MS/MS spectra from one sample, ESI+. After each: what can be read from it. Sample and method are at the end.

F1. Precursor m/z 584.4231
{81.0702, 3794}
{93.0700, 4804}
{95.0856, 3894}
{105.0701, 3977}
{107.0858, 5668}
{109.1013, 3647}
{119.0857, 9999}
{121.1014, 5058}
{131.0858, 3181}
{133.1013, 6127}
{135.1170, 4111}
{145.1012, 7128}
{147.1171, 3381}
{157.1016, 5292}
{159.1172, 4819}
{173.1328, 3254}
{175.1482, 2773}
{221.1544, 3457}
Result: Low-mass fragments fit 173.1328 C13H17+, 159.1172 C12H15+, 157.1016 C12H13+, 147.1171 C11H15+, 145.1012 C11H13+, 135.1170 C10H15+, 133.1013 C10H13+, 131.0858 C10H11+, 121.1014 C9H13+, 119.0857 C9H11+, 109.1013 C8H13+, 107.0858 C8H11+, 105.0701 C8H9+, 95.0856 C7H11+, 93.0700 C7H9+, 81.0702 C6H9+. No confident formula. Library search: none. Retention time: 424 s.

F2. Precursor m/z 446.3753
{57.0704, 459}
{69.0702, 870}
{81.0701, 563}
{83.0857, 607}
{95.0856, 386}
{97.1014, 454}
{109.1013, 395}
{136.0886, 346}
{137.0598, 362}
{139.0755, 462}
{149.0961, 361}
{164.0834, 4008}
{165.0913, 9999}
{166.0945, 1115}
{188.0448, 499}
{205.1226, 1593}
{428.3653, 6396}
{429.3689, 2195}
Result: Neutral losses: H2O to 428.3653. Tentative formulas, best first: C27H48N3O2+ 0.84. If right, neutral C27H47N3O2, [M+H]+. Assuming C27H48N3O2+: assigned ions: 428.3653 C27H46N3O+, 205.1226 C13H17O2+, 165.0913 C10H13O2+, 139.0755 C8H11O2+, 97.1014 C7H13+, 83.0857 C6H11+, 81.0701 C6H9+, 69.0702 C5H9+, 57.0704 C4H9+. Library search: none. Retention time: 428 s.

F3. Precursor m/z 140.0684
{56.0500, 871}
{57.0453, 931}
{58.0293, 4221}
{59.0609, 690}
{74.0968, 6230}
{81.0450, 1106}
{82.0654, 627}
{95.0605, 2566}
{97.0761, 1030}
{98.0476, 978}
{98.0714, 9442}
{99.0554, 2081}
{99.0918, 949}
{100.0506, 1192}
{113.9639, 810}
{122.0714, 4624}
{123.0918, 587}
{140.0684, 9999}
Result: Composition C5H11NNaO2+; not identified further. Another ion of the same compound would help confirm this. Retention time: 435 s.

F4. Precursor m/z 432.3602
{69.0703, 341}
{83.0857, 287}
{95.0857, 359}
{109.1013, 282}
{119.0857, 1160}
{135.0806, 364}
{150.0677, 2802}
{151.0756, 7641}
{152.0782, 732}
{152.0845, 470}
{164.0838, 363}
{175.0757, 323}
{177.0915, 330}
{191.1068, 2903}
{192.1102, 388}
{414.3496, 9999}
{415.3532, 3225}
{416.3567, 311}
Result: Neutral losses: H2O to 414.3496. Low-mass fragments fit 151.0756 C9H11O2+, 119.0857 C9H11+. No confident formula. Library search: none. Retention time: 418 s.

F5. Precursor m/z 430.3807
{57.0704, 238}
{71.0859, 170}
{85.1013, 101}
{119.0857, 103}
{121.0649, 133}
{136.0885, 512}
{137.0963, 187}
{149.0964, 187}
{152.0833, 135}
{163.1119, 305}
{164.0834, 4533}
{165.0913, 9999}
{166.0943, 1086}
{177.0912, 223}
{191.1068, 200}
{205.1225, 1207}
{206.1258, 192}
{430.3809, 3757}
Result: Low-mass fragments fit 165.0913 C10H13O2+. No confident formula. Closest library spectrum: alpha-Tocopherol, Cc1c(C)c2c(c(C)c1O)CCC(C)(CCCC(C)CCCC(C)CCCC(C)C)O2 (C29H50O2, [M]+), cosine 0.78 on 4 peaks; too weak to name it. Retention time: 437 s.

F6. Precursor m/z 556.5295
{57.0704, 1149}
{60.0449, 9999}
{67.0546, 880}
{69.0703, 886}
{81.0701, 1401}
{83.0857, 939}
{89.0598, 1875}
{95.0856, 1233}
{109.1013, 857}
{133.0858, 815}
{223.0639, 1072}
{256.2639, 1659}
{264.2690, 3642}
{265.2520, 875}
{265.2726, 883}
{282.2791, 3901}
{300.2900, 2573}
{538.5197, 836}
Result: Tentatively the lipid Cer 34:0;O3 (C34H69NO4, [M+H]+). Estimated probability 0.68. Retention time: 439 s.
Peak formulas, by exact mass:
- 57.0704: C4H9+
- 60.0449: C2H6NO+
- 67.0546: C5H7+
- 69.0703: C5H9+
- 81.0701: C6H9+
- 83.0857: C6H11+
- 95.0856: C7H11+
- 109.1013: C8H13+
- 256.2639: C16H34NO+
- 264.2690: C18H34N+
- 265.2520: C18H33O+
- 282.2791: C18H36NO+
- 300.2900: C18H38NO2+
- 538.5197: C34H68NO3+ loss of H2O

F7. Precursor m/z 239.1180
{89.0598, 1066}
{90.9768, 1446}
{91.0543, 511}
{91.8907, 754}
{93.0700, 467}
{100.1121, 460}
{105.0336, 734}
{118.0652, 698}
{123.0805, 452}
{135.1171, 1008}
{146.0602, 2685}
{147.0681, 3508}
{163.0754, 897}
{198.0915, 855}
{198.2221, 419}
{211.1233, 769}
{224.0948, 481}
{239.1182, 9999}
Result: Best ion formula, uncertain: C15H15N2O+. A better scan would help confirm this. Estimated probability 0.83. Retention time: 419 s.
Peak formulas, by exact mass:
- 91.0543: C7H7+
- 93.0700: C7H9+
- 105.0336: C7H5O+
- 118.0652: C8H8N+
- 123.0805: C8H11O+
- 146.0602: C9H8NO+ loss of C6H7N
- 147.0681: C9H9NO+•
- 198.0915: C13H12NO+ loss of C2H3N
- 211.1233: C14H15N2+ loss of CO
- 224.0948: C14H12N2O+•
- 239.1182: C15H15N2O+ precursor

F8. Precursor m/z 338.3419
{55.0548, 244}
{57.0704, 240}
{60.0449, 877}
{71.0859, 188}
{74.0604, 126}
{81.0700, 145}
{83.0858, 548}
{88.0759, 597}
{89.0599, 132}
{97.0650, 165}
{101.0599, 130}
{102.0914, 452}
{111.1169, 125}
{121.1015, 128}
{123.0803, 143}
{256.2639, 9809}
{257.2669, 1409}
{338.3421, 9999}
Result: [M+H]+ of C22H43NO; probably N-cyclohexylhexadecanamide, CCCCCCCCCCCCCCCC(=O)NC1CCCCC1 or a near isomer. Class: Fatty Acyls. Estimated probability 0.74. Retention time: 437 s.
Peak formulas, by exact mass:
- 60.0449: C2H6NO+
- 83.0858: C6H11+
- 88.0759: C4H10NO+
- 102.0914: C5H12NO+
- 256.2639: C16H34NO+ loss of C6H10
- 338.3421: C22H44NO+ precursor
Ranked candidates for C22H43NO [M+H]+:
- N-cyclohexylhexadecanamide, CCCCCCCCCCCCCCCC(=O)NC1CCCCC1 0.74
- not listed 0.26

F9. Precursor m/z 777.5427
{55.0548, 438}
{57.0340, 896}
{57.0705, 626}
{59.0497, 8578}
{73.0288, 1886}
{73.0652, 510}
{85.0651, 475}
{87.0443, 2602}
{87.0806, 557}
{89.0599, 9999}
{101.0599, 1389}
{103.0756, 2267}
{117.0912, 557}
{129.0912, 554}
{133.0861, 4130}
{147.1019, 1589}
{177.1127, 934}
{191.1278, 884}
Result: Low-mass fragments fit 147.1019 C7H15O3+, 133.0861 C6H13O3+, 129.0912 C7H13O2+, 117.0912 C6H13O2+, 103.0756 C5H11O2+, 101.0599 C5H9O2+, 89.0599 C4H9O2+, 87.0806 C5H11O+, 87.0443 C4H7O2+, 73.0652 C4H9O+, 73.0288 C3H5O2+, 59.0497 C3H7O+, 57.0705 C4H9+, 57.0340 C3H5O+. Commonly read as 133.0861 (polyethylene glycol unit), 89.0599 (polyethylene glycol unit), though other structures fit. No confident formula. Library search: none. Retention time: 421 s.

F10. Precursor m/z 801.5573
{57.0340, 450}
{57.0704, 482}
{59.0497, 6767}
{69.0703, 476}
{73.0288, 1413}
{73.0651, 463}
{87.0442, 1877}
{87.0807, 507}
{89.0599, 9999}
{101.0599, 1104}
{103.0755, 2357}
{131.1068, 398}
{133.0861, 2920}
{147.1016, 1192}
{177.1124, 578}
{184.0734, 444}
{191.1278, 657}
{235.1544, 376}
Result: Low-mass fragments fit 147.1016 C7H15O3+, 133.0861 C6H13O3+, 103.0755 C5H11O2+, 101.0599 C5H9O2+, 89.0599 C4H9O2+, 87.0807 C5H11O+, 87.0442 C4H7O2+, 73.0288 C3H5O2+, 59.0497 C3H7O+. Commonly read as 133.0861 (polyethylene glycol unit), 89.0599 (polyethylene glycol unit), though other structures fit. No confident formula. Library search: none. Retention time: 428 s.

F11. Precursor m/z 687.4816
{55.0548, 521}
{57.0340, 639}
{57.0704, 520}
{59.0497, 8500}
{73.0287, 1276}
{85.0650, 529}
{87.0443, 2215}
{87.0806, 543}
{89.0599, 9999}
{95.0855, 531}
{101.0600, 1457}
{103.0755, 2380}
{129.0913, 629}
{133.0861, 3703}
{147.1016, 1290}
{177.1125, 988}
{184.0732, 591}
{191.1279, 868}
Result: Best ion formula, uncertain: C39H68NaO8+. The call may need more than this one scan. Estimated probability 0.53. Retention time: 427 s.
Peak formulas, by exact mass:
- 55.0548: C4H7+
- 57.0340: C3H5O+
- 57.0704: C4H9+
- 59.0497: C3H7O+
- 73.0287: C3H5O2+
- 85.0650: C5H9O+
- 87.0443: C4H7O2+
- 87.0806: C5H11O+
- 95.0855: C7H11+
- 101.0600: C5H9O2+
- 103.0755: C5H11O2+
- 129.0913: C7H13O2+
- 147.1016: C7H15O3+
- 191.1279: C9H19O4+

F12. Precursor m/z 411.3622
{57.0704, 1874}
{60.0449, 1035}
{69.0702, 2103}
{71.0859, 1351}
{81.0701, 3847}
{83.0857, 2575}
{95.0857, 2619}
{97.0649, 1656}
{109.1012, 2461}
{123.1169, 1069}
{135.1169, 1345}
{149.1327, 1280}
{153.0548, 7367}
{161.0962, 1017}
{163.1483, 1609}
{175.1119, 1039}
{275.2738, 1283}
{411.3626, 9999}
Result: Composition C29H47O+; not identified further. A better scan would help confirm this. Estimated probability 0.98. Retention time: 439 s.
Peak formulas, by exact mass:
- 57.0704: C4H9+
- 69.0702: C5H9+
- 71.0859: C5H11+
- 81.0701: C6H9+
- 83.0857: C6H11+
- 95.0857: C7H11+
- 97.0649: C6H9O+
- 109.1012: C8H13+
- 123.1169: C9H15+
- 135.1169: C10H15+
- 149.1327: C11H17+
- 161.0962: C11H13O+
- 163.1483: C12H19+
- 175.1119: C12H15O+
- 275.2738: C20H35+
- 411.3626: C29H47O+ precursor
Ranked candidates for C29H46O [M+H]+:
- CCC(CCC(C)C1CCC2C3CC=C4CC(=O)C=CC4(C)C3CCC12C)C(C)C 0.13
- Stigmasta-3,5-dien-7-one, CCC(CCC(C)C1CCC2C3C(=O)C=C4C=CCCC4(C)C3CCC12C)C(C)C 0.09
- not listed 0.78

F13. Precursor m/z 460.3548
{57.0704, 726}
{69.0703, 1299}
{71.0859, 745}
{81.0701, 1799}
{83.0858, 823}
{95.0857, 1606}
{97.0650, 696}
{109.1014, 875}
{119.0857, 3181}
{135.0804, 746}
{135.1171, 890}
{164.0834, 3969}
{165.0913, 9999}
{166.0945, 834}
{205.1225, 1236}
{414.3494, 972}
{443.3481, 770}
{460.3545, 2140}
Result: Tentative formulas, best first: C25H51NO4P+ 0.51; C27H46N3O3+ 0.48. If right, neutral C25H50NO4P, [M+H]+. Assuming C25H51NO4P+: fragment formulas: 135.1171 C10H15+, 135.0804 C9H11O+, 119.0857 C9H11+, 109.1014 C8H13+, 97.0650 C6H9O+, 95.0857 C7H11+, 83.0858 C6H11+, 81.0701 C6H9+, 71.0859 C5H11+, 69.0703 C5H9+, 57.0704 C4H9+. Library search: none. Retention time: 418 s.

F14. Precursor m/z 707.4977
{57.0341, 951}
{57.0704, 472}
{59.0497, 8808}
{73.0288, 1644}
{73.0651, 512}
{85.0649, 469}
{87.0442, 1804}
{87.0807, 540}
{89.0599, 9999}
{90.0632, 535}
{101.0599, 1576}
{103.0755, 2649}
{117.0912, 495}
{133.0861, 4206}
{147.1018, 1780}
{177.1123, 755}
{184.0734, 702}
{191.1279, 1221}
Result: Best ion formula, uncertain: C39H73NaO7P+. Another ion of the same compound would help confirm this. Estimated probability 0.67. Retention time: 420 s.
Peak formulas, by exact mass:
- 57.0341: C3H5O+
- 57.0704: C4H9+
- 59.0497: C3H7O+
- 73.0288: C3H5O2+
- 73.0651: C4H9O+
- 85.0649: C5H9O+
- 87.0442: C4H7O2+
- 87.0807: C5H11O+
- 101.0599: C5H9O2+
- 103.0755: C5H11O2+
- 117.0912: C6H13O2+
- 147.1018: C7H15O3+
- 191.1279: C9H19O4+

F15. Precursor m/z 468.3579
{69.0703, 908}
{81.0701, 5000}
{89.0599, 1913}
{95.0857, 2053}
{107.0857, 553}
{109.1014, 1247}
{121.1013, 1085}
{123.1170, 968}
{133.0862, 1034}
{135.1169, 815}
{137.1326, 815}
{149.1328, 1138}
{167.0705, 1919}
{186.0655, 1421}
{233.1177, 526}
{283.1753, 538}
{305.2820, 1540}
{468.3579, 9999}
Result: Low-mass fragments fit 167.0705 C9H11O3+, 149.1328 C11H17+, 137.1326 C10H17+, 135.1169 C10H15+, 133.0862 C6H13O3+, 123.1170 C9H15+, 121.1013 C9H13+, 109.1014 C8H13+, 107.0857 C8H11+, 95.0857 C7H11+, 89.0599 C4H9O2+, 81.0701 C6H9+, 69.0703 C5H9+. Commonly read as 133.0862 (polyethylene glycol unit), 89.0599 (polyethylene glycol unit), though other structures fit. No confident formula. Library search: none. Retention time: 430 s.

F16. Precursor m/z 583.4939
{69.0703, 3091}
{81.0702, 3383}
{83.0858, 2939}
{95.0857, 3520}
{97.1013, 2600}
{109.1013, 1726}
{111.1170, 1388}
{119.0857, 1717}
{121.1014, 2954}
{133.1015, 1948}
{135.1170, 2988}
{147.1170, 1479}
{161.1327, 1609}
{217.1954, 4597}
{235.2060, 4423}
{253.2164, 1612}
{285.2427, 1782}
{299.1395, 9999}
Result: Low-mass fragments fit 161.1327 C12H17+, 147.1170 C11H15+, 135.1170 C10H15+, 133.1015 C10H13+, 121.1014 C9H13+, 119.0857 C9H11+, 111.1170 C8H15+, 109.1013 C8H13+, 97.1013 C7H13+, 95.0857 C7H11+, 83.0858 C6H11+, 81.0702 C6H9+, 69.0703 C5H9+. No confident formula. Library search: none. Retention time: 435 s.

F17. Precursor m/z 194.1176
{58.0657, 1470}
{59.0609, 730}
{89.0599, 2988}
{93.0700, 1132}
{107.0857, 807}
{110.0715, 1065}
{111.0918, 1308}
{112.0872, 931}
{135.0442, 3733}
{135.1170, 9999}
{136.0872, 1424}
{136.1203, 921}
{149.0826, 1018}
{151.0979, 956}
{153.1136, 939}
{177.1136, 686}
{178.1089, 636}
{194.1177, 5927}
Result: Best ion formula, uncertain: C11H16NO2+. A better scan would help confirm this. Estimated probability 0.78. Retention time: 428 s.
Peak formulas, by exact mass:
- 58.0657: C3H8N+
- 93.0700: C7H9+
- 107.0857: C8H11+ loss of C3H5NO2
- 135.0442: C8H7O2+ loss of C3H9N
- 135.1170: C10H15+ loss of CHNO2
- 194.1177: C11H16NO2+ precursor
Ranked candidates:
- (3-carboxyphenyl)methyl-trimethylazanium, C[N+](C)(C)Cc1cccc(C(=O)O)c1 as [M]+ 0.24
- (4-carboxyphenyl)methyl-trimethylazanium, C[N+](C)(C)Cc1ccc(C(=O)O)cc1 as [M]+ 0.13
- 1,3-Benzodioxolylbutanamine, CCC(N)Cc1ccc2c(c1)OCO2 as [M+H]+ 0.05
- not listed 0.58

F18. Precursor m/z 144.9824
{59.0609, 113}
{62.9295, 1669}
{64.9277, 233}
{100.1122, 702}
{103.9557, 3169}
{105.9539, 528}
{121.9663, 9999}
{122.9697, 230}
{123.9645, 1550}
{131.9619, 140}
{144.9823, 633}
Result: Likely inorganic or metal-containing ion. Estimated probability 0.80. Retention time: 421 s.

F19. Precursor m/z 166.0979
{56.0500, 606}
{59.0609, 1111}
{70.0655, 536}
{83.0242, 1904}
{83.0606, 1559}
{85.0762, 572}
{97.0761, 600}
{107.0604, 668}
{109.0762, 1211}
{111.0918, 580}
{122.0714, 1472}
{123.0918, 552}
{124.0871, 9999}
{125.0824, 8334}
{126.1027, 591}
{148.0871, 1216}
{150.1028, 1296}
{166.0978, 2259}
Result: Likely formula C8H11N3O ([M+H]+, ion C8H12N3O+). Estimated probability 0.86. Retention time: 433 s.
Peak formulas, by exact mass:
- 56.0500: C3H6N+
- 59.0609: C2H7N2+
- 70.0655: C4H8N+ loss of C4H4N2O
- 83.0242: C3H3N2O+ loss of C5H9N
- 83.0606: C4H7N2+ loss of C4H5NO
- 85.0762: C4H9N2+ loss of C4H3NO
- 97.0761: C5H9N2+ loss of C3H3NO
- 107.0604: C6H7N2+ loss of C2H5NO
- 109.0762: C6H9N2+ loss of C2H3NO
- 111.0918: C6H11N2+ loss of C2HNO
- 122.0714: C6H8N3+ loss of C2H4O
- 123.0918: C7H11N2+ loss of HNCO
- 124.0871: C6H10N3+ loss of C2H2O
- 148.0871: C8H10N3+ loss of H2O
- 166.0978: C8H12N3O+ precursor
Ranked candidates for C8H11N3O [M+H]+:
- N-(2,5-dimethylpyrimidin-4-yl)acetamide, CC(=O)Nc1nc(C)ncc1C (in silico) 0.09
- CC(=O)Nc1cnc(C)nc1C (in silico) 0.04
- CC(=O)Nc1nc(C)cnc1C (in silico) 0.04
- not listed 0.83

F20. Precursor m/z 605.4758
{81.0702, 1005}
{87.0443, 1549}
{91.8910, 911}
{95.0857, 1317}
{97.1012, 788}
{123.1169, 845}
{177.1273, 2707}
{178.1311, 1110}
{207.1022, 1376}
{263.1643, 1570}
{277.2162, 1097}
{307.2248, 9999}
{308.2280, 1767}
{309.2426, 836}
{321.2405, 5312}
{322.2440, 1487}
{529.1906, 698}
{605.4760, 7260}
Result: Low-mass fragments fit 123.1169 C9H15+, 97.1012 C7H13+, 95.0857 C7H11+, 87.0443 C4H7O2+, 81.0702 C6H9+. No confident formula. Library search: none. Retention time: 435 s.

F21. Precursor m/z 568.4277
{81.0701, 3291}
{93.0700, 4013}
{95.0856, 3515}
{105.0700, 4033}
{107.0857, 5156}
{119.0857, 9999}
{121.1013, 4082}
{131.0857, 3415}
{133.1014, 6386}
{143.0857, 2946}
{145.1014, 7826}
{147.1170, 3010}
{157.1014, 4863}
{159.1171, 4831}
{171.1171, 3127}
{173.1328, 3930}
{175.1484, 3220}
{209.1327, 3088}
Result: Best ion formula, uncertain: C36H59NO2P+. Another ion of the same compound would help confirm this. Retention time: 437 s.

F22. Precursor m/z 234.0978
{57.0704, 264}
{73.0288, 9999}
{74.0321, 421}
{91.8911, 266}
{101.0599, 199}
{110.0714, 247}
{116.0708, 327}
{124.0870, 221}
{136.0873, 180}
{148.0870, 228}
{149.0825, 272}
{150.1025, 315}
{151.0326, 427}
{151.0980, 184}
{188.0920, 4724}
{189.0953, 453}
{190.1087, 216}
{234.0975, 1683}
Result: Likely formula C9H15NO6 ([M+H]+, ion C9H16NO6+). Class: Carboxylic acids and derivatives. A better scan would help confirm this. Estimated probability 0.81. Retention time: 428 s.
Peak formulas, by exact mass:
- 73.0288: C3H5O2+
- 188.0920: C8H14NO4+ loss of CH2O2
- 234.0975: C9H16NO6+ precursor
Ranked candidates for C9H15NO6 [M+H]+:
- 2-[bis(2-formyloxyethyl)amino]ethyl formate, O=COCCN(CCOC=O)CCOC=O 0.41
- 3-[bis(2-formyloxyethyl)amino]propanoic acid, O=COCCN(CCOC=O)CCC(=O)O 0.04
- not listed 0.55

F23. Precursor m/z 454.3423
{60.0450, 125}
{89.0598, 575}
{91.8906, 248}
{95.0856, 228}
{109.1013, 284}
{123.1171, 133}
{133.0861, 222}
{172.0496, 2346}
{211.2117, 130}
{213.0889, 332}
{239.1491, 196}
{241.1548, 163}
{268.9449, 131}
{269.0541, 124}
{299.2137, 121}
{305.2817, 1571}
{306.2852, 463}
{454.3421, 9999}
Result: Low-mass fragments fit 133.0861 C6H13O3+, 123.1171 C9H15+, 109.1013 C8H13+, 95.0856 C7H11+, 89.0598 C4H9O2+, 60.0450 C2H6NO+. Commonly read as 89.0598 (polyethylene glycol unit), though other structures fit. No confident formula. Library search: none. Retention time: 418 s.

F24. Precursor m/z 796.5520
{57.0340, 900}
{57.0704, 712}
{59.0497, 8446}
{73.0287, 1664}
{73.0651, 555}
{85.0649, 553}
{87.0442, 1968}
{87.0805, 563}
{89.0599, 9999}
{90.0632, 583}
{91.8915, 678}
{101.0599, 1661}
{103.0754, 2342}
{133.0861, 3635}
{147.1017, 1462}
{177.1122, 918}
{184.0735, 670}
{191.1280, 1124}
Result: Low-mass fragments fit 147.1017 C7H15O3+, 133.0861 C6H13O3+, 103.0754 C5H11O2+, 101.0599 C5H9O2+, 89.0599 C4H9O2+, 87.0805 C5H11O+, 87.0442 C4H7O2+, 85.0649 C5H9O+, 73.0651 C4H9O+, 73.0287 C3H5O2+, 59.0497 C3H7O+, 57.0704 C4H9+, 57.0340 C3H5O+. Commonly read as 133.0861 (polyethylene glycol unit), 89.0599 (polyethylene glycol unit), though other structures fit. No confident formula. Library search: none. Retention time: 424 s.

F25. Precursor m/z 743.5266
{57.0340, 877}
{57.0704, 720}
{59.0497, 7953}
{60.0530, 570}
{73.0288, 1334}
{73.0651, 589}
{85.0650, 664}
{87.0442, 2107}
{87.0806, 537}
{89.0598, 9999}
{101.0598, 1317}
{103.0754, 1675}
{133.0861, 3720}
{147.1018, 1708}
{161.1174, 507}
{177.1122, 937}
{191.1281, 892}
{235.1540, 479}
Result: Low-mass fragments fit 161.1174 C8H17O3+, 147.1018 C7H15O3+, 133.0861 C6H13O3+, 103.0754 C5H11O2+, 101.0598 C5H9O2+, 89.0598 C4H9O2+, 87.0806 C5H11O+, 87.0442 C4H7O2+, 85.0650 C5H9O+, 73.0651 C4H9O+, 73.0288 C3H5O2+, 59.0497 C3H7O+, 57.0704 C4H9+, 57.0340 C3H5O+. Commonly read as 133.0861 (polyethylene glycol unit), 89.0598 (polyethylene glycol unit), though other structures fit. No confident formula. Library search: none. Retention time: 434 s.

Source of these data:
Organism or sample type: Mus musculus
Mass spectrometer: Q Exactive
Preparation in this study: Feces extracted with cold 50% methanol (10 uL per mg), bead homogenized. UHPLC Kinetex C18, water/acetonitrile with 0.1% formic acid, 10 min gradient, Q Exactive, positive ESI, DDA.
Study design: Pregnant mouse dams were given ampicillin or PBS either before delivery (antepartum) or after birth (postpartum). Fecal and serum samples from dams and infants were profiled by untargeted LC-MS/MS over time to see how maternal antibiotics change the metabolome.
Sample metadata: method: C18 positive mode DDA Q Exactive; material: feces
Data set: Maternal Infant Mouse Antibiotics
